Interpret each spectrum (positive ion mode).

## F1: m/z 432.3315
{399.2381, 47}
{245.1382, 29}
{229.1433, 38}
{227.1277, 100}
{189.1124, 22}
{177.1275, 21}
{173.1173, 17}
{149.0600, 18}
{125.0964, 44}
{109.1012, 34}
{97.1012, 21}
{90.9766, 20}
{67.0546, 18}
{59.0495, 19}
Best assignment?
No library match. Formula: undetermined. Low-mass fragments fit 173.1173 C9H17O3+, 125.0964 C8H13O+, 109.1012 C8H13+, 97.1012 C7H13+, 67.0546 C5H7+, 59.0495 C3H7O+. RT = 4.4 min

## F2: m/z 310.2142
{310.2141, 100} <C16H33KNO2+ precursor>
{293.2108, 6}
{163.0753, 13}
{155.1066, 2} <C9H15O2+>
{127.1118, 2} <C8H15O+>
{113.0597, 4} <C6H9O2+>
{107.0855, 3} <C8H11+>
{105.0337, 5}
{99.0804, 2} <C6H11O+>
{99.0441, 2} <C5H7O2+>
{93.0699, 2} <C7H9+>
{85.0648, 3} <C5H9O+>
{81.0700, 3} <C6H9+>
{67.0545, 2} <C5H7+>
What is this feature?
Ion formula probably C16H33KNO2+. Another ion of the same compound would help confirm this. Estimated probability 0.57. RT = 4.4 min

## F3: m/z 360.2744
{294.2404, 100}
{193.1227, 12} <C12H17O2+>
{149.0597, 43} <C9H9O2+>
{135.0444, 23} <C8H7O2+>
{125.0964, 14} <C8H13O+>
{123.0808, 12} <C8H11O+>
{109.1012, 10} <C8H13+>
{107.0857, 16} <C8H11+>
{99.0442, 12} <C5H7O2+>
{95.0855, 16} <C7H11+>
{95.0491, 14} <C6H7O+>
{93.0699, 12} <C7H9+>
{81.0700, 14} <C6H9+>
{71.0495, 13} <C4H7O+>
Best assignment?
Ion formula probably C19H38NO5+. Another ion of the same compound would help confirm this. Estimated probability 0.60. RT = 4.4 min

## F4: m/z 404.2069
{295.2271, 11}
{277.2161, 15}
{269.1749, 15} <C15H25O4+>
{229.1435, 53} <C12H21O4+>
{173.1176, 13} <C9H17O3+>
{155.1068, 13} <C9H15O2+>
{121.0650, 47} <C8H9O+>
{109.1013, 37} <C8H13+>
{105.0700, 100} <C8H9+>
{95.0856, 13} <C7H11+>
{93.0699, 15} <C7H9+>
{81.0700, 17} <C6H9+>
{69.0338, 11} <C4H5O+>
{67.0546, 25} <C5H7+>
What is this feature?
Ion formula probably C22H30NO6+. Estimated probability 0.63. RT = 4.4 min

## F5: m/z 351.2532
{351.2524, 63} <C21H35O4+ precursor>
{289.1801, 55} <C18H25O3+ (loss of C3H10O)>
{161.1326, 51} <C12H17+>
{147.1169, 51} <C11H15+>
{109.1013, 76} <C8H13+>
{107.0856, 77} <C8H11+>
{105.0700, 57} <C8H9+>
{95.0856, 55} <C7H11+>
{93.0700, 100} <C7H9+>
{90.9767, 86}
{81.0701, 93} <C6H9+>
{80.9481, 57}
{69.0702, 49} <C5H9+>
{67.0546, 86} <C5H7+>
Which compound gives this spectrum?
A weak lead: MG 18:3;O, C21H36O5, [M+H-H2O]+. Estimated probability 0.62. RT = 4.5 min

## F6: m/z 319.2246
{319.2244, 100} <C18H32NaO3+ precursor>
{301.1757, 6}
{183.1747, 3} <C12H23O+>
{141.0914, 3} <C8H13O2+>
{125.0962, 4} <C8H13O+>
{121.1014, 4} <C9H13+>
{109.1014, 7} <C8H13+>
{105.0338, 2} <C7H5O+>
{95.0855, 11} <C7H11+>
{93.0699, 5} <C7H9+>
{83.0857, 5} <C6H11+>
{81.0700, 5} <C6H9+>
{67.0546, 3} <C5H7+>
{60.0448, 4}
Which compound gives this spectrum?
Ion formula probably C18H32NaO3+. Another ion of the same compound would help confirm this. Estimated probability 0.66. RT = 4.5 min

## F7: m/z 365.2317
{365.2309, 63} <C21H33O5+ precursor>
{291.1953, 40} <C18H27O3+ (loss of C3H6O2)>
{207.1384, 28} <C13H19O2+>
{165.0911, 22} <C10H13O2+>
{137.0963, 48} <C9H13O+>
{109.1013, 20} <C8H13+>
{107.0857, 23} <C8H11+>
{95.0855, 20} <C7H11+>
{95.0491, 21} <C6H7O+>
{93.0699, 26} <C7H9+>
{85.0649, 72} <C5H9O+>
{81.0700, 20} <C6H9+>
{67.0545, 21} <C5H7+>
{57.0703, 100} <C4H9+>
Identity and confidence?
Ion formula probably C21H33O5+. Another ion of the same compound would help confirm this. Estimated probability 0.88. RT = 4.5 min

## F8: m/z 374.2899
{294.2148, 16}
{293.2111, 100} <C18H29O3+ (loss of C2H11NO2)>
{173.1177, 34} <C9H17O3+>
{163.0756, 22} <C10H11O2+>
{155.1068, 37} <C9H15O2+>
{151.1119, 42} <C10H15O+>
{109.1013, 16} <C8H13+>
{107.0856, 19} <C8H11+>
{99.0806, 18} <C6H11O+>
{95.0857, 18} <C7H11+>
{93.0700, 17} <C7H9+>
{90.9766, 18}
{81.0701, 17} <C6H9+>
{71.0858, 17} <C5H11+>
Which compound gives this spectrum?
Ion C20H40NO5+, likely [M+NH4]+ of C20H36O5; structure open. Estimated probability 0.85. RT = 4.5 min.
Ranked candidates for C20H36O5 [M+NH4]+: 11% PGF1alpha (LMFA03010137), CCCCCC(O)C=CC1C(O)CC(O)C1CCCCCCC(=O)O; 4% methyl 9-hydroxy-10-methoxy-13-oxooctadec-11-enoate, CCCCCC(=O)C=CC(OC)C(O)CCCCCCCC(=O)OC; 85% something else

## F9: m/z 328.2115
{293.2105, 14}
{265.2158, 11}
{155.1067, 15} <C9H15O2+>
{127.1119, 20} <C8H15O+>
{125.0965, 11} <C8H13O+>
{111.0805, 20} <C7H11O+>
{107.0856, 10} <C8H11+>
{99.0441, 34} <C5H7O2+>
{98.9842, 26}
{95.0855, 14} <C7H11+>
{93.0699, 100} <C7H9+>
{91.0542, 19} <C7H7+>
{81.0700, 14} <C6H9+>
{67.0545, 13} <C5H7+>
Identity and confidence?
Ion C17H30NO5+, likely [M+NH4]+ of C17H26O5; structure open. Estimated probability 0.86. RT = 4.5 min

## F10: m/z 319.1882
{319.1878, 100} <C17H28NaO4+ precursor>
{147.1170, 5} <C11H15+>
{137.0965, 5} <C9H13O+>
{127.1118, 7} <C8H15O+>
{123.1170, 8} <C9H15+>
{121.1016, 6} <C9H13+>
{109.1013, 16} <C8H13+>
{107.0856, 7} <C8H11+>
{95.0855, 15} <C7H11+>
{85.0649, 5} <C5H9O+>
{81.0700, 12} <C6H9+>
{69.0702, 5} <C5H9+>
{67.0545, 6} <C5H7+>
{60.0448, 6}
Identity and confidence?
Ion C17H28NaO4+, likely [M+Na]+ of C17H28O4; structure open. Another ion of the same compound would help confirm this. Estimated probability 0.72. RT = 4.6 min

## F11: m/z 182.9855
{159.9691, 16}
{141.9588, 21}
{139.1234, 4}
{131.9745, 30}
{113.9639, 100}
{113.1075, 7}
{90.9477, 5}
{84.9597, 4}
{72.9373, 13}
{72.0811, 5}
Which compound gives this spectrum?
Reads as inorganic or metal-containing ion. Estimated probability 0.80. RT = 4.6 min

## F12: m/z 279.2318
{279.2322, 21} <C18H31O2+ precursor>
{163.0753, 100}
{123.1171, 12} <C9H15+>
{109.1014, 21} <C8H13+>
{105.0336, 82} <C7H5O+>
{101.0598, 44} <C5H9O2+>
{99.0804, 15} <C6H11O+>
{95.0856, 35} <C7H11+>
{82.9450, 12}
{81.0700, 44} <C6H9+>
{80.9480, 27}
{71.0858, 14} <C5H11+>
{69.0702, 12} <C5H9+>
{67.0546, 32} <C5H7+>
Best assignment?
Composition C18H31O2+; not identified further. Estimated probability 0.98. RT = 4.7 min

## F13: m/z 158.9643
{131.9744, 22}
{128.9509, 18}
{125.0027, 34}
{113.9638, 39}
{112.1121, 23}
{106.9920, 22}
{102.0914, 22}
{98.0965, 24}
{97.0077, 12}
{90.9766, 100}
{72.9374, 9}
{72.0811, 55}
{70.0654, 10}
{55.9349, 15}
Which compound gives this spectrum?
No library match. Formula: undetermined. RT = 4.7 min

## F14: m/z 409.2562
{409.2561, 100} <C21H38NaO6+ precursor>
{269.1359, 30} <C12H22NaO5+>
{197.1905, 5} <C13H25O+>
{195.1231, 8} <C8H19O5+>
{127.1119, 5} <C8H15O+>
{109.1012, 7} <C8H13+>
{107.0855, 6} <C8H11+>
{95.0855, 9} <C7H11+>
{91.8894, 6}
{90.9766, 12}
{89.0597, 12}
{81.0698, 5} <C6H9+>
{71.0494, 7} <C4H7O+>
{69.0702, 6} <C5H9+>
Which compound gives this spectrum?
Ion formula probably C21H38NaO6+. Another ion of the same compound would help confirm this. Estimated probability 0.67. RT = 4.7 min

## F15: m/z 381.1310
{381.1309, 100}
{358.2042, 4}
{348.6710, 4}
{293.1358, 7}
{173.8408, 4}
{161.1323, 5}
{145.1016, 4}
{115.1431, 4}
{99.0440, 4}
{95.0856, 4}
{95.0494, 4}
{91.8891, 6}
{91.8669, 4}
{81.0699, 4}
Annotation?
Ion formula probably C20H22NaO6+. This scan alone may not settle the call. RT = 4.7 min

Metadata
Organism: Homo sapiens
Acquired on: Q Exactive
Study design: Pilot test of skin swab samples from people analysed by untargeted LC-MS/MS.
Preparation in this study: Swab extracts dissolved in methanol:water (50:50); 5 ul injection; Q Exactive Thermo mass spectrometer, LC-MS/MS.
Method: Q Exactive, LC-MS/MS
Material: skin swab
Extract: methanol:water (50:50)
Title: CMI Loreal pilot swab samples test
